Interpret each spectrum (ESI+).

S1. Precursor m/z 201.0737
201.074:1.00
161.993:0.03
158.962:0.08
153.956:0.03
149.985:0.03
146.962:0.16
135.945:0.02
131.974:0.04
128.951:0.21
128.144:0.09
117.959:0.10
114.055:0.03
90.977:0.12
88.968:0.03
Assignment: Likely inorganic or metal-containing ion. A better scan would help confirm this. Confidence 0.77. Elutes at 4.6 min.

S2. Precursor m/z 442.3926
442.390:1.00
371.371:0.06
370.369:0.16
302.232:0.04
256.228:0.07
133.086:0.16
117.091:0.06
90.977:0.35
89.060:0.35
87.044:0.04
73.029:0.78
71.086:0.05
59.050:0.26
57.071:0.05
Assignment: Ion formula probably C26H52NO4+. A better scan would help confirm this. Confidence 0.80. Elutes at 4.6 min.
Assigned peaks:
57.071 = C4H9+
59.050 = C3H7O+
71.086 = C5H11+
73.029 = C3H5O2+
87.044 = C4H7O2+
117.091 = C6H13O2+
256.228 = C15H30NO2+
302.232 = C16H32NO4+
370.369 = C23H48NO2+
442.390 = C26H52NO4+ (precursor)

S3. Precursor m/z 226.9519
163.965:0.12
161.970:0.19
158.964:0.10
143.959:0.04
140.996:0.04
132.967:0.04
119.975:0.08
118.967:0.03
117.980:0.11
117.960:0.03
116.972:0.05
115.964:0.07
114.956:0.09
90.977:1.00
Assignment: Likely inorganic or metal-containing ion. Confidence 0.80. Elutes at 4.6 min.

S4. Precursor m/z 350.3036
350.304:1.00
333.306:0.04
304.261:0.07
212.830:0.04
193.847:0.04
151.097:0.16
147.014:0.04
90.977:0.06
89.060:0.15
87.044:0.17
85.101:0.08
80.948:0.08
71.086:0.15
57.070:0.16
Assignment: Ion formula probably C20H41NNaO2+. Confidence 0.51. Elutes at 4.6 min.
Structure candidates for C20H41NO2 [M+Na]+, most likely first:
18% NAE 18:0, CCCCCCCCCCCCCCCCCC(=O)NCCO
82% other
Assigned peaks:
57.070 = C4H9+
71.086 = C5H11+
85.101 = C6H13+
87.044 = C4H7O2+
304.261 = C18H35NNaO+
350.304 = C20H41NNaO2+ (precursor)

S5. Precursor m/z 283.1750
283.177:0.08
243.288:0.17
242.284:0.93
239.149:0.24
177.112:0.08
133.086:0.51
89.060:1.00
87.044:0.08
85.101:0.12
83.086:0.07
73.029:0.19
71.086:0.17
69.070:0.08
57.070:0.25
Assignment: [M+H]+ of C12H26O7; probably Hexaethylene glycol, OCCOCCOCCOCCOCCOCCO or a near isomer. Likely class: Organooxygen compounds. Confidence 0.83. Elutes at 4.6 min.
Structure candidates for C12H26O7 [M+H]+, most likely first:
43% Hexaethylene glycol, OCCOCCOCCOCCOCCOCCO
57% other
Assigned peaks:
57.070 = C4H9+
69.070 = C5H9+
71.086 = C5H11+
73.029 = C3H5O2+
83.086 = C6H11+
85.101 = C6H13+
87.044 = C4H7O2+
89.060 = C4H9O2+
177.112 = C8H17O4+
239.149 = C10H23O6+
283.177 = C12H27O7+ (precursor)

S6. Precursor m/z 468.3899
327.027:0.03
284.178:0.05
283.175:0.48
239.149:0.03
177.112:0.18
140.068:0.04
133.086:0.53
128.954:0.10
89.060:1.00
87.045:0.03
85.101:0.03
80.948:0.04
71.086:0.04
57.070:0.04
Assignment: Likely formula C24H50O7 ([M+NH4]+, ion C24H54NO7+). Confidence 0.89. Elutes at 4.6 min.
Structure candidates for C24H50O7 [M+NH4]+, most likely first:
15% Hexaethylene glycol monododecyl ether, CCCCCCCCCCCCOCCOCCOCCOCCOCCOCCO
5% CCCCCCCCCCC(C)OCCOCCOCCOCCOCCOCCO (in silico)
4% CCCCCCCC(CCCC)OCCOCCOCCOCCOCCOCCO
76% other
Assigned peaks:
283.175 = C12H27O7+

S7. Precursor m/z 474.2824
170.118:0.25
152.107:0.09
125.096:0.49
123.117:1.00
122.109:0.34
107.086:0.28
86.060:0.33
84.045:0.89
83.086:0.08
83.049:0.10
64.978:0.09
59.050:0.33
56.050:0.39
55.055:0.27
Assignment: Likely formula C22H36N2O8 ([M+NH4]+, ion C22H40N3O8+). This ion alone may not settle the call. Confidence 0.77. Elutes at 4.6 min.
Assigned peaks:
55.055 = C4H7+
56.050 = C3H6N+
59.050 = C3H7O+
83.049 = C5H7O+
83.086 = C6H11+
84.045 = C4H6NO+
86.060 = C4H8NO+
107.086 = C8H11+
123.117 = C9H15+
125.096 = C8H13O+
152.107 = C9H14NO+
170.118 = C9H16NO2+

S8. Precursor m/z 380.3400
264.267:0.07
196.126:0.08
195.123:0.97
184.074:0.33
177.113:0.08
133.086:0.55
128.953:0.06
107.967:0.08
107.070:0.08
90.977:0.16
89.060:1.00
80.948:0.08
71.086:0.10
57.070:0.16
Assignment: By mass alone: 107.070 C4H11O3+, 89.060 C4H9O2+, 71.086 C5H11+, 57.070 C4H9+. Possible markers: 89.060 (polyethylene glycol unit). No formula scored well. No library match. Elutes at 4.6 min.

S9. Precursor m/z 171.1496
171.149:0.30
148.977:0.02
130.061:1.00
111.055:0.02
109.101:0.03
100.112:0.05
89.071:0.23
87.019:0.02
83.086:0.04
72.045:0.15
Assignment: Likely formula C9H18N2O ([M+H]+, ion C9H19N2O+). Some main peaks are unassigned, so the spectrum may be mixed. Elutes at 4.6 min.

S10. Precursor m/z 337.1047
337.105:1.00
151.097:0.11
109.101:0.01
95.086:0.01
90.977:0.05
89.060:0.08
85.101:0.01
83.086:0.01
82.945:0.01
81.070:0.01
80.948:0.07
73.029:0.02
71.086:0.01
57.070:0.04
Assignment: Ion formula probably C18H18NaO5+. A better scan would help confirm this. Elutes at 4.6 min.

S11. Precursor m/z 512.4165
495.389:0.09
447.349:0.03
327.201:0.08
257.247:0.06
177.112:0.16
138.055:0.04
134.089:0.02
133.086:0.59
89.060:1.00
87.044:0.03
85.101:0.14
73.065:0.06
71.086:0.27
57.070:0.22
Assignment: [M+NH4]+ of C26H54O8; a weak lead is Dodecylheptaglycol, CCCCCCCCCCCCOCCOCCOCCOCCOCCOCCOCCO or something close to it. Confidence 0.53. Elutes at 4.7 min.
Structure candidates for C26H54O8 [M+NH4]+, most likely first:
53% Dodecylheptaglycol, CCCCCCCCCCCCOCCOCCOCCOCCOCCOCCOCCO
47% other
Assigned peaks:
57.070 = C4H9+
71.086 = C5H11+
73.065 = C4H9O+
85.101 = C6H13+
89.060 = C4H9O2+
177.112 = C8H17O4+
257.247 = C16H33O2+
327.201 = C14H31O8+
495.389 = C26H55O8+

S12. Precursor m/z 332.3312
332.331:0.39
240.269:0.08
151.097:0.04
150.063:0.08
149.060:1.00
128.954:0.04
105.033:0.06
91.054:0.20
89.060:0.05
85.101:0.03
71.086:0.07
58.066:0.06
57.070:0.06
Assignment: The ion is C23H42N+. Some main peaks are unassigned, so the spectrum may be mixed. Elutes at 4.7 min.

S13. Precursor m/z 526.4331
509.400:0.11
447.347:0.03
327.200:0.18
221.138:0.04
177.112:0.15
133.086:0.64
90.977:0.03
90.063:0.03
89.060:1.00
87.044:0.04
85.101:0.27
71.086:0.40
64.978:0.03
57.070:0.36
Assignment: [M+NH4]+ of C27H56O8; a weak lead is CCCCCCCCCCCCCOCCOCCOCCOCCOCCOCCOCCO or something close to it. Likely class: Organooxygen compounds. Confidence 0.69. Elutes at 4.7 min.
Structure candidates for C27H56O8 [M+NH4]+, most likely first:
69% CCCCCCCCCCCCCOCCOCCOCCOCCOCCOCCOCCO
4% CC(C)CCCCCCCCCCOCCOCCOCCOCCOCCOCCOCCO
27% other
Assigned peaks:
57.070 = C4H9+
71.086 = C5H11+
85.101 = C6H13+
87.044 = C4H7O2+
327.200 = C14H31O8+

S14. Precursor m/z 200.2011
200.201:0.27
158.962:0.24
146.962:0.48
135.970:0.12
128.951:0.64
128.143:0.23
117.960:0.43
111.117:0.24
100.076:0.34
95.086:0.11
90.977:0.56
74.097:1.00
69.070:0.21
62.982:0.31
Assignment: The ion is C12H26NO+. Elutes at 4.7 min.

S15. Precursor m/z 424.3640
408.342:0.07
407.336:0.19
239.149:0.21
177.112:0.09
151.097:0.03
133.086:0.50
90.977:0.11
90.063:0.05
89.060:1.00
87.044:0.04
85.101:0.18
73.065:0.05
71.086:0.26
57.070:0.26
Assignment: [M+NH4]+ of C22H46O6; a weak lead is Laureth-5, CCCCCCCCCCCCOCCOCCOCCOCCOCCO or something close to it. Confidence 0.68. Elutes at 4.7 min.
Structure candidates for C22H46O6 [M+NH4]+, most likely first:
68% Laureth-5, CCCCCCCCCCCCOCCOCCOCCOCCOCCO
7% CCCCCC(C)CCCCCOCCOCCOCCOCCOCCO
6% CCCCCCCCC(C)CCOCCOCCOCCOCCOCCO
3% CCCCCCC(C)CCCCOCCOCCOCCOCCOCCO
16% other
Assigned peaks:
57.070 = C4H9+
71.086 = C5H11+
73.065 = C4H9O+
85.101 = C6H13+
87.044 = C4H7O2+
239.149 = C10H23O6+
407.336 = C22H47O6+

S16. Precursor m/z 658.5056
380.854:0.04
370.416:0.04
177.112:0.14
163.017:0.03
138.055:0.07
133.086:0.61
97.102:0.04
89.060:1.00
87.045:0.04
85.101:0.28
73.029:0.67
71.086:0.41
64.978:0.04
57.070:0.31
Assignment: Ion formula probably C33H72NO11+. A better scan would help confirm this. Confidence 0.70. Elutes at 4.7 min.
Structure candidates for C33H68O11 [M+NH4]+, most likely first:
39% C13-Alcohol-10-ethoxylate, CCCCCCCCCCCCCOCCOCCOCCOCCOCCOCCOCCOCCOCCOCCO
4% CC(C)CCCCCCCCCCOCCOCCOCCOCCOCCOCCOCCOCCOCCOCCO
57% other
Assigned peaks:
57.070 = C4H9+
71.086 = C5H11+
73.029 = C3H5O2+
85.101 = C6H13+
87.045 = C4H7O2+
89.060 = C4H9O2+
177.112 = C8H17O4+

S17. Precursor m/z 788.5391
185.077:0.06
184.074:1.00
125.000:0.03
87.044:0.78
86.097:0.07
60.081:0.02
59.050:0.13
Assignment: Probably PS 36:2, C42H78NO10P, as [M+H]+. A better scan would help confirm this. Confidence 0.76. Elutes at 4.7 min.
Assigned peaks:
59.050 = C3H7O+
86.097 = C5H12N+
87.044 = C4H7O2+
184.074 = C5H15NO4P+

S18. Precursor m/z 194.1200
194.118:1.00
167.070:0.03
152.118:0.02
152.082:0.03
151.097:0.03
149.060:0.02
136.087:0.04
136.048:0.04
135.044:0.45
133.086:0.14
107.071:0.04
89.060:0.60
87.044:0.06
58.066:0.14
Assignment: Likely formula C11H15NO2 ([M+H]+, ion C11H16NO2+). Confidence 0.79. Elutes at 4.7 min.
Assigned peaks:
58.066 = C3H8N+
87.044 = C4H7O2+
135.044 = C8H7O2+
194.118 = C11H16NO2+ (precursor)

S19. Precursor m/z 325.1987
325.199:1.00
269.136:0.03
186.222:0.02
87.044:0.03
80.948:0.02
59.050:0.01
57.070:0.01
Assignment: Likely formula C16H30O5 ([M+Na]+, ion C16H30NaO5+). Confidence 0.78. Elutes at 4.7 min.
Assigned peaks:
57.070 = C4H9+
59.050 = C3H7O+
87.044 = C4H7O2+
269.136 = C12H22NaO5+
325.199 = C16H30NaO5+ (precursor)

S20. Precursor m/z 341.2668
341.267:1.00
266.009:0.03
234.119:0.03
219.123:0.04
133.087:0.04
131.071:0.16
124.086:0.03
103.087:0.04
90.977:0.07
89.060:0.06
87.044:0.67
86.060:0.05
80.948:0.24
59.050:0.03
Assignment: Ion formula probably C20H37O4+. A better scan would help confirm this. Confidence 0.77. Elutes at 4.7 min.
Assigned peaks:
59.050 = C3H7O+
87.044 = C4H7O2+
131.071 = C6H11O3+
341.267 = C20H37O4+ (precursor)

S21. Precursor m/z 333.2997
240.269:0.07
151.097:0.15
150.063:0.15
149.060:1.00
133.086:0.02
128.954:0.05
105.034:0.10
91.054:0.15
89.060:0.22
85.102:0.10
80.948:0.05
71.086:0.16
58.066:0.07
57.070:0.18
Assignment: Likely formula C19H40O4 ([M+H]+, ion C19H41O4+). Elutes at 4.7 min.

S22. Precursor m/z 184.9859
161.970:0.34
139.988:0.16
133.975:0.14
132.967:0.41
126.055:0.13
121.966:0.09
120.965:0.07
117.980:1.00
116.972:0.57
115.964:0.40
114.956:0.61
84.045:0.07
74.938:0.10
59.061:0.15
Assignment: Likely inorganic or metal-containing ion. Confidence 0.80. Elutes at 4.8 min.

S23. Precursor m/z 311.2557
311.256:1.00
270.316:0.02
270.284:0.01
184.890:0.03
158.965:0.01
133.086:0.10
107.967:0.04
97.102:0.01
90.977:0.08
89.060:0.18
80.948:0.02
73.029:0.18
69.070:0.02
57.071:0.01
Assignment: Ion formula probably C19H35O3+. A better scan would help confirm this. Confidence 0.71. Elutes at 4.8 min.
Assigned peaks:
57.071 = C4H9+
69.070 = C5H9+
73.029 = C3H5O2+
97.102 = C7H13+
311.256 = C19H35O3+ (precursor)

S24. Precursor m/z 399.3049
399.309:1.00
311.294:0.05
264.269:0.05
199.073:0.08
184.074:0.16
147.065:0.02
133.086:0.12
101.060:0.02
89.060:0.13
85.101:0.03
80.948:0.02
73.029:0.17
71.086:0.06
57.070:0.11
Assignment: By mass alone: 89.060 C4H9O2+, 85.101 C6H13+, 73.029 C3H5O2+, 71.086 C5H11+, 57.070 C4H9+. Possible markers: 89.060 (polyethylene glycol unit). No formula scored well. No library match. Elutes at 4.8 min.

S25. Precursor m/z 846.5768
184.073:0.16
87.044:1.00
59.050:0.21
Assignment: By mass alone: 87.044 C4H7O2+, 59.050 C3H7O+. No formula scored well. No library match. Elutes at 4.8 min.

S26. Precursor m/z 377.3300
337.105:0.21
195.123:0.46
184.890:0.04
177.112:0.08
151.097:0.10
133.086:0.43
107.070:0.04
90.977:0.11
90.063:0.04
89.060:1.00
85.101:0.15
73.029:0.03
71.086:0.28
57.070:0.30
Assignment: Likely formula C21H44O5 ([M+H]+, ion C21H45O5+). Confidence 0.74. Elutes at 4.8 min.
Structure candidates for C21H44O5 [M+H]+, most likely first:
44% 2-[2-[2-(2-tridecoxyethoxy)ethoxy]ethoxy]ethanol, CCCCCCCCCCCCCOCCOCCOCCOCCO
56% other
Assigned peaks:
57.070 = C4H9+
71.086 = C5H11+
85.101 = C6H13+
107.070 = C4H11O3+
151.097 = C6H15O4+
195.123 = C8H19O5+

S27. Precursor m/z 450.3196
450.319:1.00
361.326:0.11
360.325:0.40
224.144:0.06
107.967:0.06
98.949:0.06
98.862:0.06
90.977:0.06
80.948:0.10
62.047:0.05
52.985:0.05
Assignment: Ion formula probably C24H45NNaO5+. A better scan would help confirm this. Elutes at 4.8 min.

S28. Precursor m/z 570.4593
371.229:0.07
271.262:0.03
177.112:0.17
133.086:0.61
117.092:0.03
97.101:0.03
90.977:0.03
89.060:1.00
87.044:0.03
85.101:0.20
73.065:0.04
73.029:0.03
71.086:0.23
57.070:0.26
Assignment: [M+NH4]+ of C29H60O9; a weak lead is CCCCCCCCCCCCCOCCOCCOCCOCCOCCOCCOCCOCCO or something close to it. Confidence 0.55. Elutes at 4.9 min.
Structure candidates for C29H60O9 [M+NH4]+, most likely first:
55% CCCCCCCCCCCCCOCCOCCOCCOCCOCCOCCOCCOCCO
5% CC(C)CCCCCCCCCCOCCOCCOCCOCCOCCOCCOCCOCCO
4% CCCCCCCCCCCC(C)OCCOCCOCCOCCOCCOCCOCCOCCO
36% other
Assigned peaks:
57.070 = C4H9+
71.086 = C5H11+
85.101 = C6H13+
89.060 = C4H9O2+
177.112 = C8H17O4+
371.229 = C16H35O9+

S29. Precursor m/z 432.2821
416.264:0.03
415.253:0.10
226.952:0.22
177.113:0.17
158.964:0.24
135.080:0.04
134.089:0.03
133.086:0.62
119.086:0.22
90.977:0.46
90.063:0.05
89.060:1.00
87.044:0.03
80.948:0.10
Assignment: [M+NH4]+ of C18H38O10, probably Nonaethylene glycol, OCCOCCOCCOCCOCCOCCOCCOCCOCCO. Confidence 0.89. Elutes at 4.9 min.
Structure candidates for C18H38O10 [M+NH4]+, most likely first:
89% Nonaethylene glycol, OCCOCCOCCOCCOCCOCCOCCOCCOCCO
11% other
Assigned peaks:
89.060 = C4H9O2+ (*CCOCCO)
119.086 = C9H11+
135.080 = C9H11O+
177.113 = C8H17O4+ (*CCOCCOCCOCCO)
415.253 = C18H39O10+

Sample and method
MS platform: Q Exactive
Run type: blank
Method: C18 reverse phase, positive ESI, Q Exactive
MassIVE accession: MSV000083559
